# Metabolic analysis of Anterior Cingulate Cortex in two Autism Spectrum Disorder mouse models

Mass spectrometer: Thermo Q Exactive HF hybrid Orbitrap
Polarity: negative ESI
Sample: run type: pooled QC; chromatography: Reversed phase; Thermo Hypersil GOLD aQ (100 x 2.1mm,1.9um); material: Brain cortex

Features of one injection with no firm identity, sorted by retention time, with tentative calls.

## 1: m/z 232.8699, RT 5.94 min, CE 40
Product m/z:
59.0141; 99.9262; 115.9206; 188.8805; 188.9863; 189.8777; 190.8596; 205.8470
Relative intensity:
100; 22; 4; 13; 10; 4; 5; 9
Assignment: Likely inorganic or metal-containing ion. Estimated probability 0.80. The spectrum may be mixed.

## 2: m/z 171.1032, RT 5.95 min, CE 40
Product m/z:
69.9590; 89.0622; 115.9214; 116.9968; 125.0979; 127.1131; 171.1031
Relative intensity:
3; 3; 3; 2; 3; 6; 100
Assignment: Composition C9H15O3-; not identified further.

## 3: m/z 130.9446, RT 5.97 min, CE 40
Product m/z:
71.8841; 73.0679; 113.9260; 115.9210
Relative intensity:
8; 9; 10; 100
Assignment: Likely inorganic or metal-containing ion. This scan alone may not settle the call. Estimated probability 0.78.

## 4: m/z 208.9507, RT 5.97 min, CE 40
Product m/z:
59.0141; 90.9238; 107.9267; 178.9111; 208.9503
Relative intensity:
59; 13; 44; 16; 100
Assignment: Likely inorganic or metal-containing ion. Estimated probability 0.80.

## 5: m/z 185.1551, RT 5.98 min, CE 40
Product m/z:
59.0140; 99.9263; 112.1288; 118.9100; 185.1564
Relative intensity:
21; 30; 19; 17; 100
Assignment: C11H21O2-; most likely C11H22O2 as [M-H]-. No structure assigned. The spectrum may be mixed.

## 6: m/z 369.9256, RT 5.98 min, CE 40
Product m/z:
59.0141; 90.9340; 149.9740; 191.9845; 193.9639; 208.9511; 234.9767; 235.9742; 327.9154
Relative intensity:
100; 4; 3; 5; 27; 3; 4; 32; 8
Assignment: Likely inorganic or metal-containing ion. Estimated probability 0.80.

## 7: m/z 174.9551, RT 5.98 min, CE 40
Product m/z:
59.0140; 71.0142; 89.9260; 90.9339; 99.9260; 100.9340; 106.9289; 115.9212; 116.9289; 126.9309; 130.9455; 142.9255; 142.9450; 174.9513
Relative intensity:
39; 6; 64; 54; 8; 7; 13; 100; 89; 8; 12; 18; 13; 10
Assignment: Likely inorganic or metal-containing ion. Estimated probability 0.80. The spectrum may be mixed.

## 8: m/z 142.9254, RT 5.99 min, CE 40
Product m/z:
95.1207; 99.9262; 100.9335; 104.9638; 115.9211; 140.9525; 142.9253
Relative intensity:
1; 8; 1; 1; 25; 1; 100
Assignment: Ion formula probably C3BrN2-. This scan alone may not settle the call.

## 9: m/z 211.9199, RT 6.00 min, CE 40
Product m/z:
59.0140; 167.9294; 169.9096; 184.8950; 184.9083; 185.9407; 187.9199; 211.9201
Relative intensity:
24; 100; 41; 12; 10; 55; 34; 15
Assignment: Likely inorganic or metal-containing ion. Estimated probability 0.80.

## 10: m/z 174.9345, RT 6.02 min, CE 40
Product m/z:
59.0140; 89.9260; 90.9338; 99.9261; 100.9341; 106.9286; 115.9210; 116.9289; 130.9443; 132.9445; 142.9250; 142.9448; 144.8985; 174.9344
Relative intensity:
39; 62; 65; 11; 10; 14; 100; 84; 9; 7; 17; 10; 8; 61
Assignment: Likely inorganic or metal-containing ion. Estimated probability 0.80. The spectrum may be mixed.

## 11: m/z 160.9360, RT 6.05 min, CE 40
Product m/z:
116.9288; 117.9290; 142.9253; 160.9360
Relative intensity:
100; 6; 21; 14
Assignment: Likely inorganic or metal-containing ion. Estimated probability 0.80.

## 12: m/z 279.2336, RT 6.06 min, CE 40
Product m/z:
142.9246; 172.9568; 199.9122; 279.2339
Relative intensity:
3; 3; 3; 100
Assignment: Ion formula probably C18H31O2-.

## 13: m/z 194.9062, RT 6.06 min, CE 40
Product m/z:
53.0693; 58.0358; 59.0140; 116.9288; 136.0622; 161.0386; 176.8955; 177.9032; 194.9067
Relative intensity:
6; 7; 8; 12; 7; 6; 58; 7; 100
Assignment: Likely inorganic or metal-containing ion. Estimated probability 0.80.

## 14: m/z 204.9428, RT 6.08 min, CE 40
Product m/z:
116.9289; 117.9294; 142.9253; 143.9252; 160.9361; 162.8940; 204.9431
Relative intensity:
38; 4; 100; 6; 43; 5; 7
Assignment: Likely inorganic or metal-containing ion. Estimated probability 0.80.

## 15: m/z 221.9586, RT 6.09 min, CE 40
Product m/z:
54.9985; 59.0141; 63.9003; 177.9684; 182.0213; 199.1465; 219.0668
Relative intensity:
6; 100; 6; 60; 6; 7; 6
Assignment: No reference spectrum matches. Formula: undetermined. Neutral losses: CO2 to 177.9684.
